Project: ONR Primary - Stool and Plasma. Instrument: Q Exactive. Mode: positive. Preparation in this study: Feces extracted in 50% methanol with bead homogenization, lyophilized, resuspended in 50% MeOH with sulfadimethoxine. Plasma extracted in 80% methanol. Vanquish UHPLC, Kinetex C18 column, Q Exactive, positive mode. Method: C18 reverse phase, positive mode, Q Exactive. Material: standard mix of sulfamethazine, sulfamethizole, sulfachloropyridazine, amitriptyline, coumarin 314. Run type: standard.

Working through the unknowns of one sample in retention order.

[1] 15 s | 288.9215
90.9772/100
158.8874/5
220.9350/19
Likely inorganic or metal-containing ion. A better scan would help confirm this.

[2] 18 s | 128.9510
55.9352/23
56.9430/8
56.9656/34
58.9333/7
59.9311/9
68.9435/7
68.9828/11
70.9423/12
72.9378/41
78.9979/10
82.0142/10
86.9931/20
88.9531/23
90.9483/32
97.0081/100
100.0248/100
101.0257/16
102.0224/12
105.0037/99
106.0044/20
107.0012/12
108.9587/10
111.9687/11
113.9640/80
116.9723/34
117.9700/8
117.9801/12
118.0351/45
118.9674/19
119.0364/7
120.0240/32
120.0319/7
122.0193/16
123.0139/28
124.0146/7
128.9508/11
Likely inorganic or metal-containing ion. A better scan would help confirm this.

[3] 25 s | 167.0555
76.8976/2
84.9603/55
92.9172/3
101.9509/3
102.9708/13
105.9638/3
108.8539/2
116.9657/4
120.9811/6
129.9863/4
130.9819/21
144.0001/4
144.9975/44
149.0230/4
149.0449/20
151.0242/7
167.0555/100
Losses from the precursor: H2O to 149.0449.

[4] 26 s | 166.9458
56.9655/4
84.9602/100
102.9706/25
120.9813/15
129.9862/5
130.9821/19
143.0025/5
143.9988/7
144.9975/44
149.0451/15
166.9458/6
Likely inorganic or metal-containing ion. A better scan would help confirm this.

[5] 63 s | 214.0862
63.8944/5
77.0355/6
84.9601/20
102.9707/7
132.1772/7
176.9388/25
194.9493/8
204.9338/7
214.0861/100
Ion formula C13H12NO2+; adduct and structure open. A better scan would help confirm this.

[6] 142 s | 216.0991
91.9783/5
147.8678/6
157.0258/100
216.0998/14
Ion C11H15NNaO2+, likely [M+Na]+ of C11H15NO2; structure open. A better scan would help confirm this.
Peaks:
- m/z 157.0258 C8H6NaO2+ (C3H9N lost)
- m/z 216.0998 C11H15NNaO2+ (precursor)

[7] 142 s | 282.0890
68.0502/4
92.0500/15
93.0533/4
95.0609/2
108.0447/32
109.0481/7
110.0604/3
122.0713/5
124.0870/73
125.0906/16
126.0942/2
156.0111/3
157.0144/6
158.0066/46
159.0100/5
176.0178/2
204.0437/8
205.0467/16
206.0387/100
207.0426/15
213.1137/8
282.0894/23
No annotation.

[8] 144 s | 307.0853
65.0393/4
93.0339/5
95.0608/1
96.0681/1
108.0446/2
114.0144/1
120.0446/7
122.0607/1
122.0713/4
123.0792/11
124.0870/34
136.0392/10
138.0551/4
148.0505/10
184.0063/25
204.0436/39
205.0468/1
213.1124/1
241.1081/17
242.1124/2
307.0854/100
[M+H]+ of C13H14N4O3S, probably Cc1cc(C)nc(NS(=O)(=O)c2ccc(NC=O)cc2)n1. Likely class: Benzene and substituted derivatives.
Peaks:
- m/z 65.0393 C5H5+
- m/z 93.0339 C6H5O+
- m/z 108.0446 C6H6NO+ (C7H9N3O2S lost)
- m/z 120.0446 C7H6NO+ (*c1ccc(NC=O)cc1)
- m/z 122.0713 C6H8N3+ (*Nc1nc(C)cc(C)n1)
- m/z 123.0792 C6H9N3+•
- m/z 124.0870 C6H10N3+ (*Nc1nc(C)cc(C)n1)
- m/z 136.0392 C7H6NO2+ (C6H9N3OS lost)
- m/z 138.0551 C7H8NO2+ (C6H7N3OS lost)
- m/z 148.0505 C7H6N3O+ (C6H9NO2S lost)
- m/z 184.0063 C7H6NO3S+ (*S(=O)(=O)c1ccc(NC=O)cc1)
- m/z 204.0436 C6H10N3O3S+ (C7H5N lost)
- m/z 241.1081 C13H13N4O+ (H2O2S lost)
- m/z 307.0854 C13H15N4O3S+ (precursor)
Candidates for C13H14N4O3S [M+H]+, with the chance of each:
- Cc1cc(C)nc(NS(=O)(=O)c2ccc(NC=O)cc2)n1 0.73
- none of these 0.27

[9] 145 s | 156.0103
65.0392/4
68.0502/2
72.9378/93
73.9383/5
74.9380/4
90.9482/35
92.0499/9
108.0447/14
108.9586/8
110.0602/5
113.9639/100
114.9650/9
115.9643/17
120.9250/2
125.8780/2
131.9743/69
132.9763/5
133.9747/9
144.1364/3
Likely inorganic or metal-containing ion.

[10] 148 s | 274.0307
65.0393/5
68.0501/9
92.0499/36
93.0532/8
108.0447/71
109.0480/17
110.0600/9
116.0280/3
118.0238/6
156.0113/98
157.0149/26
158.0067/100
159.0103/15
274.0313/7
No annotation.

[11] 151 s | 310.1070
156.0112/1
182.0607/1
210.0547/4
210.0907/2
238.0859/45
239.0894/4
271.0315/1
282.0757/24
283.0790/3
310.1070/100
Tentative composition C18H16NO4+.
Peaks:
- m/z 210.0547 C13H8NO2+ (C5H8O2 lost)
- m/z 238.0859 C15H12NO2+ (C3H4O2 lost)
- m/z 282.0757 C16H12NO4+ (C2H4 lost)
- m/z 310.1070 C18H16NO4+ (precursor)

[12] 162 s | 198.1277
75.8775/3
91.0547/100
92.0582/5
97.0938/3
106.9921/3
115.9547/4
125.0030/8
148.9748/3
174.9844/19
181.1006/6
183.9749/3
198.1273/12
Tentative composition C14H16N+. This spectrum alone may not be enough to confirm it.
Peaks:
- m/z 91.0547 C7H7+ (C7H9N lost)
- m/z 181.1006 C14H13+ (NH3 lost)
- m/z 198.1273 C14H16N+ (precursor)

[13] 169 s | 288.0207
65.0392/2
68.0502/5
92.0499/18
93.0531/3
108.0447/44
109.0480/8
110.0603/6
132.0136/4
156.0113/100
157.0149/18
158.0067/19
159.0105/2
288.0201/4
[M+H]+ of C10H10ClN3O3S; best candidate, uncertain: Cc1onc(NS(=O)(=O)c2ccc(N)cc2)c1Cl.
Peaks:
- m/z 68.0502 C4H6N+
- m/z 92.0499 C6H6N+ (C4H5ClN2O3S lost)
- m/z 108.0447 C6H6NO+ (C4H5ClN2O2S lost)
- m/z 110.0603 C6H8NO+ (C4H3ClN2O2S lost)
- m/z 156.0113 C6H6NO2S+ (C4H5ClN2O lost)
- m/z 288.0201 C10H11ClN3O3S+ (precursor)
Candidates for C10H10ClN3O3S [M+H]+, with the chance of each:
- Cc1onc(NS(=O)(=O)c2ccc(N)cc2)c1Cl 0.67
- none of these 0.33

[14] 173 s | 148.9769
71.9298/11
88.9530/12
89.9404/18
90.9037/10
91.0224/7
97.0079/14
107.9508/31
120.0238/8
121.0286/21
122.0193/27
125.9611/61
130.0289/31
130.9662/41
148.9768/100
Likely inorganic or metal-containing ion.

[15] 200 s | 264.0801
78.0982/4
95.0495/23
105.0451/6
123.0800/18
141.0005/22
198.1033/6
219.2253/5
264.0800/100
[M+H]+ of C12H13N3O2S, probably N-(4,6-dimethylpyrimidin-2-yl)benzenesulfonamide, Cc1cc(C)nc(NS(=O)(=O)c2ccccc2)n1. Likely class: Benzene and substituted derivatives.
Peaks:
- m/z 95.0495 C6H7O+ (C6H7N3OS lost)
- m/z 105.0451 C6H5N2+ (C6H9NO2S lost)
- m/z 123.0800 C8H11O+ (C4H3N3OS lost)
- m/z 141.0005 C6H5O2S+ (*S(=O)(=O)c1ccccc1)
- m/z 198.1033 C12H12N3+ (H2O2S lost)
- m/z 264.0800 C12H14N3O2S+ (precursor)
Candidates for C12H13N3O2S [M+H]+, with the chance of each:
- N-(4,6-dimethylpyrimidin-2-yl)benzenesulfonamide, Cc1cc(C)nc(NS(=O)(=O)c2ccccc2)n1 0.75
- none of these 0.25

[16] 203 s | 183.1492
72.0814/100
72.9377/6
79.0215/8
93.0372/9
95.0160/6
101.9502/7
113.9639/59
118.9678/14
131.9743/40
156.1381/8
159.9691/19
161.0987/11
Ion formula C10H19N2O+; adduct and structure open. A better scan would help confirm this. Some main peaks are unassigned, so the spectrum may be mixed.
